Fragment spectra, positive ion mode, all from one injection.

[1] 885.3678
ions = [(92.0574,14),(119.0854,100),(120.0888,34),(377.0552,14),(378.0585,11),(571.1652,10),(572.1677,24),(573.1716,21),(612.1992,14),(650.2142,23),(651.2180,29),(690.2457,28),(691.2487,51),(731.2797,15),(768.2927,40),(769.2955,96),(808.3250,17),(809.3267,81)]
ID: Best ion formula, uncertain: C53H59O8P2+. A better scan would help confirm this. Retention time: 13.9 min.

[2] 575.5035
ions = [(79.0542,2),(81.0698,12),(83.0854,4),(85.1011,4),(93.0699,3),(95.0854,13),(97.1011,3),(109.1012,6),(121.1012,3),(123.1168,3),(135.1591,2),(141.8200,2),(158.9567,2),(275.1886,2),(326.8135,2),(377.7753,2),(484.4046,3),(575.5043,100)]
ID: Best ion formula, uncertain: C37H67O4+. Retention time: 13.9 min.
Peaks:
- 79.0542 = C6H7+
- 81.0698 = C6H9+
- 83.0854 = C6H11+
- 85.1011 = C6H13+
- 93.0699 = C7H9+
- 95.0854 = C7H11+
- 97.1011 = C7H13+
- 109.1012 = C8H13+
- 121.1012 = C9H13+
- 123.1168 = C9H15+
- 575.5043 = C37H67O4+ (precursor)

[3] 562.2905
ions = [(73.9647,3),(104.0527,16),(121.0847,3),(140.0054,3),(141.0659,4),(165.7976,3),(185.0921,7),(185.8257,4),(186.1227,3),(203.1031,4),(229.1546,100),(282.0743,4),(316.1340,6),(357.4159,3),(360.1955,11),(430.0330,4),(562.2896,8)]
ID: Ion C24H44N5O8S+, likely [M+H]+ of C24H43N5O8S; structure open. Retention time: 13.9 min.
Peaks:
- 104.0527 = C4H10NS+
- 185.0921 = C8H13N2O3+
- 229.1546 = C11H21N2O3+
- 360.1955 = C16H30N3O4S+
- 562.2896 = C24H44N5O8S+ (precursor)

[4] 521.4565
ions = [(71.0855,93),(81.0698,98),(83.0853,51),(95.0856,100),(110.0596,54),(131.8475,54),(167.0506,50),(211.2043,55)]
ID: Best ion formula, uncertain: C33H61O4+. Likely class: Glycerolipids. Retention time: 14.5 min.
Peaks:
- 71.0855 = C5H11+
- 81.0698 = C6H9+
- 83.0853 = C6H11+
- 95.0856 = C7H11+

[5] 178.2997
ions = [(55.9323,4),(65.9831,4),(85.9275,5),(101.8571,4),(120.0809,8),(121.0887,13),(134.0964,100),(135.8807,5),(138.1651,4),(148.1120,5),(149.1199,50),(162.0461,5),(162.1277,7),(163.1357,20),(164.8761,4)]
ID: Not annotated. Retention time: 14.5 min.

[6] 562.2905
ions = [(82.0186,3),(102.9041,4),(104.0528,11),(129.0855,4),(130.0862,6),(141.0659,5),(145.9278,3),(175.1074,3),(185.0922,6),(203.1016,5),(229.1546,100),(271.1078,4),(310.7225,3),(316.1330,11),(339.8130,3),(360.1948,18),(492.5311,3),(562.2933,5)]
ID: Ion C24H44N5O8S+, likely [M+H]+ of C24H43N5O8S; structure open. Retention time: 14.8 min.
Peaks:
- 104.0528 = C4H10NS+
- 130.0862 = C6H12NO2+
- 141.0659 = C6H9N2O2+
- 185.0922 = C8H13N2O3+
- 203.1016 = C8H15N2O4+
- 229.1546 = C11H21N2O3+
- 316.1330 = C13H22N3O4S+
- 360.1948 = C16H30N3O4S+
- 562.2933 = C24H44N5O8S+ (precursor)

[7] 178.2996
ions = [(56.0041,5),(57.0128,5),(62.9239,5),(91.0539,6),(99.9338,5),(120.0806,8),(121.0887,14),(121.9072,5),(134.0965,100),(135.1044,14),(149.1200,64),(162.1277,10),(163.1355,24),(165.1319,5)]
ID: No confident match or formula. Retention time: 14.9 min.

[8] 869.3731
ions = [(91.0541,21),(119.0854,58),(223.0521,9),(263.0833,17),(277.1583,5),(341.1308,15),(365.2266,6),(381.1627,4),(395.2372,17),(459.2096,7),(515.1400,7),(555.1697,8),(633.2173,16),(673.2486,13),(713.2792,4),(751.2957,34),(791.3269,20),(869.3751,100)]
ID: Ion C53H59O7P2+, likely [M+H]+ of C53H58O7P2; structure open. Retention time: 14.9 min.
Peaks:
- 91.0541 = C7H7+
- 119.0854 = C9H11+
- 223.0521 = C11H12O3P+
- 263.0833 = C14H16O3P+
- 277.1583 = C20H21O+
- 341.1308 = C20H22O3P+
- 365.2266 = C28H29+
- 381.1627 = C30H21+
- 395.2372 = C29H31O+
- 459.2096 = C36H27+
- 515.1400 = C33H24O4P+
- 555.1697 = C29H33O7P2+
- 713.2792 = C41H47O7P2+
- 791.3269 = C47H53O7P2+ (C6H6 lost)
- 869.3751 = C53H59O7P2+ (precursor)
Ranked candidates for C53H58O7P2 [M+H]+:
- CC(C)(c1ccccc1)c1ccc(OP2OCC3(CO2)COP(=O)(Oc2ccc(C(C)(C)c4ccccc4)cc2C(C)(C)c2ccccc2)OC3)c(C(C)(C)c2ccccc2)c1 (in silico), p=0.15
- something else, p=0.85

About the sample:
Source: Bifidobacterium longum
Acquired on: Orbitrap Fusion Lumos
Preparation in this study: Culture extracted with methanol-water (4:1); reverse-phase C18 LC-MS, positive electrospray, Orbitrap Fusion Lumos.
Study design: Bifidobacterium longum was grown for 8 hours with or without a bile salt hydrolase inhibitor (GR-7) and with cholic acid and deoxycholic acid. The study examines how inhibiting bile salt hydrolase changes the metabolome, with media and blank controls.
Treatment: cholic acid and deoxycholic acid without GR-7
Material: culture
Extract: methanol-water (4:1)
Time: 8 hours
Method: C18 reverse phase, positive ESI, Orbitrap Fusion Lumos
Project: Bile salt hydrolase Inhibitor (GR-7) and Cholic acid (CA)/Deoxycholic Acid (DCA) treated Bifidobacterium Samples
